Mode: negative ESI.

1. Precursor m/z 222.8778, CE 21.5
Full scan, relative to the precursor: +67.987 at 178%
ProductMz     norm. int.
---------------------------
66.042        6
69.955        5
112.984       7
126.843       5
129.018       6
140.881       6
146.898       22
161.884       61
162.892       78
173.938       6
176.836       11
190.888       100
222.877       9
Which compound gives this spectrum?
Reads as inorganic or metal-containing ion. Estimated probability 0.80. tR 30.2 min.

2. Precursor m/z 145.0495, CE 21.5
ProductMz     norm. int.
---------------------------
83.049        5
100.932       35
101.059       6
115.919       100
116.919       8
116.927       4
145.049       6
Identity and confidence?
Reads as inorganic or metal-containing ion. Estimated probability 0.80. The spectrum may be mixed. tR 30.2 min.

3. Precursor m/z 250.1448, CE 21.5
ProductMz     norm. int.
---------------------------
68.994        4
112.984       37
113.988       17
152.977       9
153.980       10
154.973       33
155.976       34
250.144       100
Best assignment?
Reads as inorganic or metal-containing ion. Estimated probability 0.80. The spectrum may be mixed. tR 30.2 min.

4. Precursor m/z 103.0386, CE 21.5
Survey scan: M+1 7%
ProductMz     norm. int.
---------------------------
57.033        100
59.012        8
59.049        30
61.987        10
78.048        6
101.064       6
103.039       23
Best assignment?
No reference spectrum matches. No confident formula. Precursor loses CO2 to 59.049, CH2O2 to 57.033. tR 30.2 min.

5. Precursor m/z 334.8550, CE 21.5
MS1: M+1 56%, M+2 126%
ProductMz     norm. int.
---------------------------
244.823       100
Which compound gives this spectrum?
Reads as inorganic or metal-containing ion. This scan alone may not settle the call. Estimated probability 0.78. tR 30.2 min.

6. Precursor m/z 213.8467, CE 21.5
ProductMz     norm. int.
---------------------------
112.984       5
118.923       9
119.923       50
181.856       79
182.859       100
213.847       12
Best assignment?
Reads as inorganic or metal-containing ion. Estimated probability 0.80. The spectrum may be mixed. tR 30.2 min.

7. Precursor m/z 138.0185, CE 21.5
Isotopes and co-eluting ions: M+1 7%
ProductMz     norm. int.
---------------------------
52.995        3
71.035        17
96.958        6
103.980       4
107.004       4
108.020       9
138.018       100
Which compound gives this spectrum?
Reads as inorganic or metal-containing ion. This scan alone may not settle the call. Estimated probability 0.78. tR 30.2 min.

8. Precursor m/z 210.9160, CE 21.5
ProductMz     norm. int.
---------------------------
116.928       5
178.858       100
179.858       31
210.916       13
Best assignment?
Reads as inorganic or metal-containing ion. Estimated probability 0.80. The spectrum may be mixed. tR 30.2 min.

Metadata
Species: Solanum lycopersicum
Instrument: Thermo Q Exactive Plus Orbitrap
Sample metadata: strain: Moneymaker; extract: isopropanol/chloroform/methanol lipid extraction; method: C30 reversed phase, negative mode; treatment: control (no waterlogging); material: roots; chromatography: Reversed phase; Thermo Accucore C30 (150 x 2.1mm,2.6um)
Study: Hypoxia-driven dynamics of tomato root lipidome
